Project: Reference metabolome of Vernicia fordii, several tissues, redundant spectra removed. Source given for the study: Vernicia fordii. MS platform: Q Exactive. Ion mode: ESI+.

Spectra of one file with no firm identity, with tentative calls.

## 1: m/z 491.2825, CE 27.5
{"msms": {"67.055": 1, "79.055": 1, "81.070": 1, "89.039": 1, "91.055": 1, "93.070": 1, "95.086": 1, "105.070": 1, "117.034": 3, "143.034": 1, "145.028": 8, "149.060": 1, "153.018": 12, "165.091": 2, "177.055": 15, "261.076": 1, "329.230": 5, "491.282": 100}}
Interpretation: Mass differences fit C6H10O5 to 329.230. By mass alone: 143.034 C6H7O4+, 105.070 C8H9+, 93.070 C7H9+, 91.055 C7H7+, 81.070 C6H9+, 79.055 C6H7+. Tentative formulas, best first: C28H43O5S+ (86% of fragment height); C22H44NaO10+ (86% of fragment height).

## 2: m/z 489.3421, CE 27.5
{"msms": {"67.055": [45, "C5H7+"], "69.071": [40, "C5H9+"], "79.055": [26, "C6H7+"], "81.071": [100, "C6H9+"], "83.086": [29, "C6H11+"], "91.055": [22, "C7H7+"], "93.070": [47, "C7H9+"], "95.086": [82, "C7H11+"], "105.070": [29, "C8H9+"], "107.086": [40, "C8H11+"], "109.101": [47, "C8H13+"], "119.086": [27, "C9H11+"], "121.101": [36, "C9H13+"], "123.117": [21, "C9H15+"], "133.101": [23, "C10H13+"], "135.117": [21, "C10H15+"], "149.133": [25, "C11H17+"], "291.268": [20, "C20H35O+"]}}
Interpretation: Ion C26H49O8+, likely [M+H]+ of C26H48O8; structure open. Confidence 0.75.

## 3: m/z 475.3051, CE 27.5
{"msms": {"55.055": [25, "C4H7+"], "67.055": [85, "C5H7+"], "69.071": [24, "C5H9+"], "79.055": [81, "C6H7+"], "81.071": [86, "C6H9+"], "91.055": [56, "C7H7+"], "93.070": [85, "C7H9+"], "95.050": [25, "C6H7O+"], "95.086": [35, "C7H11+"], "105.070": [42, "C8H9+"], "107.086": [38, "C8H11+"], "119.086": [25, "C9H11+"], "147.117": [29, "C11H15+"], "149.132": [27, "C11H17+"], "171.117": [23, "C13H15+"], "207.138": [32, "C13H19O2+"], "304.263": 36, "475.305": [100, "C28H43O6+ (precursor)"]}}
Interpretation: Tentative composition C28H43O6+. Confidence 0.59.

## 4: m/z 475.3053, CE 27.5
{"msms": {"55.055": [19, "C4H7+"], "67.055": [75, "C5H7+"], "69.071": [20, "C5H9+"], "79.055": [72, "C6H7+"], "81.071": [81, "C6H9+"], "91.055": [54, "C7H7+"], "93.070": [72, "C7H9+"], "95.050": [23, "C6H7O+"], "95.086": [29, "C7H11+"], "105.070": [33, "C8H9+"], "107.086": [30, "C8H11+"], "119.086": [21, "C9H11+"], "147.117": [26, "C11H15+"], "149.133": [22, "C11H17+"], "171.117": [20, "C13H15+"], "207.138": [28, "C13H19O2+"], "304.263": 29, "475.305": [100, "C28H43O6+ (precursor)"]}}
Interpretation: Tentative composition C28H43O6+. Confidence 0.59.

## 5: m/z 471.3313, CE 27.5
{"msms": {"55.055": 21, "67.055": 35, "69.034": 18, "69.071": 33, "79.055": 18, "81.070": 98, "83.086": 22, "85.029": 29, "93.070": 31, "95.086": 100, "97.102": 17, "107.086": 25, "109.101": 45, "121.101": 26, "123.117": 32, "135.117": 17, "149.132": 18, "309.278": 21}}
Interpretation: Mass differences fit C6H10O5 to 309.278. Tentative formulas, best first: C26H47O7+ (81% of fragment height). If right, neutral C26H46O7, [M+H]+. Under C26H47O7+: peaks explained: 309.278 C20H37O2+, 149.132 C11H17+, 135.117 C10H15+, 123.117 C9H15+, 121.101 C9H13+, 109.101 C8H13+, 107.086 C8H11+, 97.102 C7H13+, 95.086 C7H11+, 93.070 C7H9+, 85.029 C4H5O2+, 83.086 C6H11+, 81.070 C6H9+, 79.055 C6H7+, 69.071 C5H9+, 69.034 C4H5O+, 67.055 C5H7+, 55.055 C4H7+.

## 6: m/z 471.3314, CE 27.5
{"msms": {"55.055": [18, "C4H7+"], "69.034": [13, "C4H5O+"], "69.071": [16, "C5H9+"], "81.071": [27, "C6H9+"], "83.050": [25, "C5H7O+"], "85.029": [26, "C4H5O2+"], "85.065": [9, "C5H9O+"], "93.070": [10, "C7H9+"], "95.086": [23, "C7H11+"], "97.029": [9, "C5H5O2+"], "107.086": [10, "C8H11+"], "109.101": [15, "C8H13+"], "111.081": [23, "C7H11O+"], "121.101": [9, "C9H13+"], "123.044": [12, "C7H7O2+"], "123.117": [10, "C9H15+"], "291.268": [9, "C20H35O+"], "309.278": [100, "C20H37O2+"]}}
Interpretation: Ion C26H47O7+, likely [M+H]+ of C26H46O7; structure open. Confidence 0.90.

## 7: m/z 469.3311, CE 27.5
{"msms": {"67.055": [2, "C5H7+"], "69.071": [4, "C5H9+"], "81.071": [5, "C6H9+"], "95.086": [8, "C7H11+"], "107.086": [3, "C8H11+"], "109.102": [4, "C8H13+"], "119.086": [3, "C9H11+"], "121.101": [3, "C9H13+"], "133.101": [3, "C10H13+"], "135.081": [3, "C9H11O+"], "173.133": [4, "C13H17+"], "201.127": [4, "C14H17O+"], "219.138": [3, "C14H19O2+"], "247.133": [2, "C15H19O3+"], "355.264": [3, "C24H35O2+"], "433.310": [3, "C30H41O2+ (2 H2O lost)"], "451.321": [13, "C30H43O3+ (H2O lost)"], "469.331": [100, "C30H45O4+ (precursor)"]}}
Interpretation: Ion C30H45O4+, likely [M+H]+ of C30H44O4; structure open. Confidence 0.79.

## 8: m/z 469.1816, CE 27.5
{"msms": {"69.034": [11, "C4H5O+"], "71.050": [6, "C4H7O+"], "81.034": [23, "C5H5O+"], "99.045": [11, "C5H7O2+"], "109.029": [9, "C6H5O2+"], "147.092": [8, "C9H11N2+"], "153.018": [7, "C7H5O4+"], "173.071": [10, "C10H9N2O+"], "175.087": [11, "C10H11N2O+"], "191.081": [100, "C10H11N2O2+"], "289.118": [9, "C15H17N2O4+"], "307.129": [33, "C15H19N2O5+"], "325.139": [31, "C15H21N2O6+"], "331.129": [7, "C17H19N2O5+"], "349.140": [9, "C17H21N2O6+"], "415.150": [12, "C21H23N2O7+ (3 H2O lost)"], "433.160": [12, "C21H25N2O8+ (2 H2O lost)"], "451.172": [11, "C21H27N2O9+ (H2O lost)"]}}
Interpretation: Tentative composition C21H29N2O10+. Confidence 0.85.

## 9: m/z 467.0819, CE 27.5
{"msms": {"79.018": [4, "C5H3O+"], "125.023": 4, "127.039": 4, "143.034": [7, "C6H7O4+"], "153.018": [100, "C7H5O4+"], "305.065": [5, "C15H13O7+"]}}
Interpretation: Tentatively O=C(OCC1OC(OC(=O)c2cc(O)c(O)c(O)c2)C(O)C(O)C1O)c1cc(O)c(O)c(O)c1 or a related isomer (C20H20O14, [M+H-H2O]+). Confidence 0.57.
Possible structures for C20H20O14 [M+H-H2O]+ (probability): 0.10 Hamamelitannin, O=C(OCC1OC(O)C(O)(COC(=O)c2cc(O)c(O)c(O)c2)C1O)c1cc(O)c(O)c(O)c1; 0.09 O=C(OCC1OC(O)C(OC(=O)c2cc(O)c(O)c(O)c2)C(O)C1O)c1cc(O)c(O)c(O)c1; 0.08 O=C(OCC1OC(OC(=O)c2cc(O)c(O)c(O)c2)C(O)C(O)C1O)c1cc(O)c(O)c(O)c1; 0.06 O=CC(O)C(O)C(OC(=O)c1cc(O)c(O)c(O)c1)C(O)COC(=O)c1cc(O)c(O)c(O)c1; 0.04 O=C(OCC1OC(O)C(O)C(OC(=O)c2cc(O)c(O)c(O)c2)C1O)c1cc(O)c(O)c(O)c1; 0.63 not listed

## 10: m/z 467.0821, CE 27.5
{"msms": {"79.019": [5, "C5H3O+"], "125.023": 4, "127.039": [5, "C6H7O3+"], "143.034": [8, "C6H7O4+"], "153.018": [100, "C7H5O4+"]}}
Interpretation: Tentatively O=C(OCC1OC(OC(=O)c2cc(O)c(O)c(O)c2)C(O)C(O)C1O)c1cc(O)c(O)c(O)c1 or a related isomer (C20H20O14, [M+H-H2O]+). Confidence 0.57.
Possible structures for C20H20O14 [M+H-H2O]+ (probability): 0.10 Hamamelitannin, O=C(OCC1OC(O)C(O)(COC(=O)c2cc(O)c(O)c(O)c2)C1O)c1cc(O)c(O)c(O)c1; 0.09 O=C(OCC1OC(O)C(OC(=O)c2cc(O)c(O)c(O)c2)C(O)C1O)c1cc(O)c(O)c(O)c1; 0.08 O=C(OCC1OC(OC(=O)c2cc(O)c(O)c(O)c2)C(O)C(O)C1O)c1cc(O)c(O)c(O)c1; 0.06 O=CC(O)C(O)C(OC(=O)c1cc(O)c(O)c(O)c1)C(O)COC(=O)c1cc(O)c(O)c(O)c1; 0.04 O=C(OCC1OC(O)C(O)C(OC(=O)c2cc(O)c(O)c(O)c2)C1O)c1cc(O)c(O)c(O)c1; 0.63 not listed

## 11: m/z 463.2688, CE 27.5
{"msms": {"69.034": [4, "C4H5O+"], "85.029": [12, "C4H5O2+"], "91.055": [6, "C7H7+"], "97.029": [4, "C5H5O2+"], "119.086": [6, "C9H11+"], "123.117": [5, "C9H15+"], "132.057": 3, "147.080": [100, "C10H11O+"], "161.096": [6, "C11H13O+"], "167.143": 3, "187.112": [31, "C13H15O+"], "283.206": [6, "C20H27O+"]}}
Interpretation: Ion C26H39O7+, likely [M+H]+ of C26H38O7; structure open. Likely class: Prenol lipids. Confidence 0.83.

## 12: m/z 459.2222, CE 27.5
{"msms": {"67.055": [12, "C5H7+"], "69.071": [10, "C5H9+"], "81.071": [15, "C6H9+"], "95.086": [22, "C7H11+"], "107.086": [18, "C8H11+"], "109.065": [8, "C7H9O+"], "109.101": [76, "C8H13+"], "119.086": [25, "C9H11+"], "121.101": [10, "C9H13+"], "123.081": [10, "C8H11O+"], "123.117": [8, "C9H15+"], "133.101": [15, "C10H13+"], "135.117": [67, "C10H15+"], "137.096": [12, "C9H13O+"], "151.148": [9, "C11H19+"], "175.148": [30, "C13H19+"], "193.159": [39, "C13H21O+"], "211.169": [100, "C13H23O2+"]}}
Interpretation: Tentatively CC1=CC(=O)CC(C)(C)C1CCC(C)OC1OC(COC(=O)CC(=O)O)C(O)C(O)C1O or a related isomer (C22H34O10, [M+H]+). Confidence 0.69.
Possible structures for C22H34O10 [M+H]+ (probability): 0.69 CC1=CC(=O)CC(C)(C)C1CCC(C)OC1OC(COC(=O)CC(=O)O)C(O)C(O)C1O; 0.31 not listed

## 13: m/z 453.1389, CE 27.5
{"msms": {"69.034": [4, "C4H5O+"], "85.029": [13, "C4H5O2+"], "97.029": [5, "C5H5O2+"], "119.049": [5, "C8H7O+"], "123.044": [65, "C7H7O2+"], "127.039": [5, "C6H7O3+"], "139.039": [100, "C7H7O3+"], "147.044": [20, "C9H7O2+"], "151.039": [7, "C8H7O3+"], "161.060": 4, "163.039": [11, "C9H7O3+"], "165.055": [17, "C9H9O3+"], "205.049": 4, "207.065": [5, "C11H11O4+"], "273.075": [5, "C15H13O5+"], "291.086": [35, "C15H15O6+"]}}
Interpretation: Tentatively Catechin 7-O-glucopyranoside, OCC1OC(Oc2cc(O)c3c(c2)OC(c2ccc(O)c(O)c2)C(O)C3)C(O)C(O)C1O or a related isomer (C21H24O11, [M+H]+). Confidence 0.52.
Possible structures for C21H24O11 [M+H]+ (probability): 0.09 Catechin 7-O-glucopyranoside, OCC1OC(Oc2cc(O)c3c(c2)OC(c2ccc(O)c(O)c2)C(O)C3)C(O)C(O)C1O; 0.05 Catechin-5-O-glucoside, OCC1OC(Oc2cc(O)cc3c2CC(O)C(c2ccc(O)c(O)c2)O3)C(O)C(O)C1O; 0.86 not listed

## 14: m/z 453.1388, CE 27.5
{"msms": {"69.034": [7, "C4H5O+"], "81.034": 3, "85.029": [19, "C4H5O2+"], "97.029": [5, "C5H5O2+"], "119.049": [5, "C8H7O+"], "123.044": [57, "C7H7O2+"], "127.039": [5, "C6H7O3+"], "139.039": [100, "C7H7O3+"], "145.050": 3, "147.044": [15, "C9H7O2+"], "151.039": [4, "C8H7O3+"], "163.039": [5, "C9H7O3+"], "165.055": [15, "C9H9O3+"], "273.077": [5, "C15H13O5+"], "291.086": [17, "C15H15O6+"], "291.133": 4}}
Interpretation: Tentatively Catechin 7-O-glucopyranoside, OCC1OC(Oc2cc(O)c3c(c2)OC(c2ccc(O)c(O)c2)C(O)C3)C(O)C(O)C1O or a related isomer (C21H24O11, [M+H]+). Likely class: Flavonoids. Confidence 0.52.
Possible structures for C21H24O11 [M+H]+ (probability): 0.09 Catechin 7-O-glucopyranoside, OCC1OC(Oc2cc(O)c3c(c2)OC(c2ccc(O)c(O)c2)C(O)C3)C(O)C(O)C1O; 0.05 Catechin-5-O-glucoside, OCC1OC(Oc2cc(O)cc3c2CC(O)C(c2ccc(O)c(O)c2)O3)C(O)C(O)C1O; 0.86 not listed

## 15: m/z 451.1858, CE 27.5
{"msms": {"71.050": 4, "81.070": 4, "85.029": [5, "C4H5O2+"], "91.055": 4, "119.049": [5, "C8H7O+"], "121.065": 4, "123.044": [21, "C7H7O2+"], "135.044": 4, "135.092": [49, "C8H11N2+"], "147.044": [15, "C9H7O2+"], "149.060": [8, "C9H9O2+"], "153.018": [9, "C7H5O4+"], "165.055": [8, "C9H9O3+"], "177.055": [100, "C10H9O3+"], "299.139": [7, "C17H19N2O3+"], "329.102": [23, "C18H17O6+"], "361.023": 4, "451.186": [47, "C25H27N2O6+ (precursor)"]}}
Interpretation: Tentative composition C25H27N2O6+. Confidence 0.69.

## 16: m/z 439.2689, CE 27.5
{"msms": {"55.055": [17, "C4H7+"], "67.055": [100, "C5H7+"], "79.055": [15, "C6H7+"], "81.034": [34, "C5H5O+"], "81.071": [34, "C6H9+"], "83.086": [16, "C6H11+"], "85.029": [18, "C4H5O2+"], "91.055": [22, "C7H7+"], "93.070": [15, "C7H9+"], "95.050": [16, "C6H7O+"], "95.086": [13, "C7H11+"], "105.070": [14, "C8H9+"], "109.102": [73, "C8H13+"], "119.086": [18, "C9H11+"], "173.117": [20, "C9H17O3+"], "193.122": [29, "C12H17O2+"], "211.133": [39, "C12H19O3+"], "439.269": [94, "C24H39O7+ (precursor)"]}}
Interpretation: Ion C24H39O7+, likely [M+H]+ of C24H38O7; structure open. Confidence 0.75.

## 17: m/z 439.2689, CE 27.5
{"msms": {"55.055": [15, "C4H7+"], "67.055": [92, "C5H7+"], "79.055": [14, "C6H7+"], "81.034": [33, "C5H5O+"], "81.071": [28, "C6H9+"], "83.086": [19, "C6H11+"], "85.029": [19, "C4H5O2+"], "91.055": [21, "C7H7+"], "93.070": [12, "C7H9+"], "95.050": [14, "C6H7O+"], "95.086": [13, "C7H11+"], "105.070": [14, "C8H9+"], "109.101": [65, "C8H13+"], "119.086": [15, "C9H11+"], "173.117": [21, "C9H17O3+"], "193.122": [32, "C12H17O2+"], "211.133": [42, "C12H19O3+"], "439.269": [100, "C24H39O7+ (precursor)"]}}
Interpretation: Ion C24H39O7+, likely [M+H]+ of C24H38O7; structure open. Confidence 0.75.

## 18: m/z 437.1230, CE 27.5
{"msms": {"91.055": [6, "C7H7+"], "119.049": [13, "C8H7O+"], "121.029": [8, "C7H5O2+"], "123.044": [55, "C7H7O2+"], "135.044": [9, "C8H7O2+"], "147.044": [40, "C9H7O2+"], "161.060": [9, "C10H9O2+"], "163.039": [12, "C9H7O3+"], "165.018": [9, "C8H5O4+"], "165.055": [9, "C9H9O3+"], "183.029": [10, "C8H7O5+"], "191.034": [100, "C10H7O4+"], "207.065": [11, "C11H11O4+"], "243.065": [16, "C14H11O4+"], "285.076": [44, "C16H13O5+"], "317.065": [35, "C16H13O7+"], "343.081": [13, "C18H15O7+ (C6H6O lost)"], "395.112": [22, "C22H19O7+ (C2H2O lost)"]}}
Interpretation: Ion C24H21O8+, likely [M+H]+ of C24H20O8; structure open. Confidence 0.96.
Possible structures for C24H20O8 [M+H]+ (probability): 0.30 O=C1CC(c2ccc(O)cc2)c2c(cc(O)c3c2OC(c2ccc(O)c(O)c2)C(O)C3)O1; 0.09 O=C1CC(c2ccc(O)cc2)c2c(O)cc3c(c2O1)CC(O)C(c1ccc(O)c(O)c1)O3 (in silico); 0.61 not listed

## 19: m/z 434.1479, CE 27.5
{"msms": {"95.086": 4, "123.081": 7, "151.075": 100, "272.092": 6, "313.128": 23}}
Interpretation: Tentative formulas, best first: C18H28NO9S+ (88% of fragment height); C20H25N3O6P+ (86% of fragment height). If right, neutral C18H24O9S, [M+NH4]+. Under C18H28NO9S+: peaks explained: 313.128 C15H21O7+, 272.092 C15H14NO4+, 151.075 C9H11O2+, 123.081 C8H11O+.

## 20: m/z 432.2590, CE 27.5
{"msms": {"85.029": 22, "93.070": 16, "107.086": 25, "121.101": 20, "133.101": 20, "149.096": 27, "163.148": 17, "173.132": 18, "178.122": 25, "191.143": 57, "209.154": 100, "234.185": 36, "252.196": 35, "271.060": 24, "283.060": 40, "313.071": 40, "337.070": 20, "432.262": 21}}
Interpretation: Mass differences fit C6H12O6 to 252.196. By mass alone: 173.132 C13H17+, 163.148 C12H19+, 149.096 C10H13O+, 133.101 C10H13+, 121.101 C9H13+, 107.086 C8H11+, 93.070 C7H9+, 85.029 C4H5O2+.

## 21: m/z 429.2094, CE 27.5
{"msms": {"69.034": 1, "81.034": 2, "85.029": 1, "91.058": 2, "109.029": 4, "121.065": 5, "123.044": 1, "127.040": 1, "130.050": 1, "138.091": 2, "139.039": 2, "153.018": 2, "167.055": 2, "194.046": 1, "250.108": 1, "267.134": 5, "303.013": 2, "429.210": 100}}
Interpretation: By mass alone: 139.039 C7H7O3+, 138.091 C8H12NO+, 130.050 C5H8NO3+, 127.040 C6H7O3+, 123.044 C7H7O2+, 121.065 C8H9O+, 109.029 C6H5O2+.

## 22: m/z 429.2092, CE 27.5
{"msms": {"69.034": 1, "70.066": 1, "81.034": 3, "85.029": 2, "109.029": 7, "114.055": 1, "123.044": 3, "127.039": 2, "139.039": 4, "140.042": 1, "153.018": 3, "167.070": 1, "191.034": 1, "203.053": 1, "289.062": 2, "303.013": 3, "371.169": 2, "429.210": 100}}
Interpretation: By mass alone: 127.039 C6H7O3+, 123.044 C7H7O2+, 114.055 C5H8NO2+, 109.029 C6H5O2+, 85.029 C4H5O2+, 81.034 C5H5O+.

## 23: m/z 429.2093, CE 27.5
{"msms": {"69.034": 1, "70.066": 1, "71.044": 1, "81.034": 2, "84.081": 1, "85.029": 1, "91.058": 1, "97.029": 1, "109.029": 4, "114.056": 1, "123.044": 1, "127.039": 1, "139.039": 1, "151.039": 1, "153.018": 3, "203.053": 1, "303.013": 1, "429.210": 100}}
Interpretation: By mass alone: 139.039 C7H7O3+, 127.039 C6H7O3+, 123.044 C7H7O2+, 114.056 C5H8NO2+, 109.029 C6H5O2+, 97.029 C5H5O2+, 85.029 C4H5O2+, 84.081 C5H10N+, 81.034 C5H5O+.

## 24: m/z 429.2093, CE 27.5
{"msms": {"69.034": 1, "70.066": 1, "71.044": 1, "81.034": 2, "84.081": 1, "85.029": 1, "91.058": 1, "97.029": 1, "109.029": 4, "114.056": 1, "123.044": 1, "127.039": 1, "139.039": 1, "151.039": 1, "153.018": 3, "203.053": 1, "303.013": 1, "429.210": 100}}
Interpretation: By mass alone: 139.039 C7H7O3+, 127.039 C6H7O3+, 123.044 C7H7O2+, 114.056 C5H8NO2+, 109.029 C6H5O2+, 97.029 C5H5O2+, 85.029 C4H5O2+, 84.081 C5H10N+, 81.034 C5H5O+.

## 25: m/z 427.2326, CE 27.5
{"msms": {"55.055": [14, "C4H7+"], "69.034": [18, "C4H5O+"], "83.050": [18, "C5H7O+"], "85.029": [41, "C4H5O2+"], "95.050": [22, "C6H7O+"], "97.029": [13, "C5H5O2+"], "101.060": [12, "C5H9O2+"], "107.086": [10, "C8H11+"], "109.065": [11, "C7H9O+"], "109.101": [9, "C8H13+"], "121.101": [8, "C9H13+"], "127.039": [8, "C6H7O3+"], "135.081": [8, "C9H11O+"], "145.101": [9, "C11H13+"], "165.127": [59, "C11H17O+"], "247.169": [37, "C16H23O2+"], "265.180": [100, "C16H25O3+"], "427.232": [14, "C22H35O8+ (precursor)"]}}
Interpretation: Ion C22H35O8+, likely [M+H]+ of C22H34O8; structure open. Confidence 0.75.
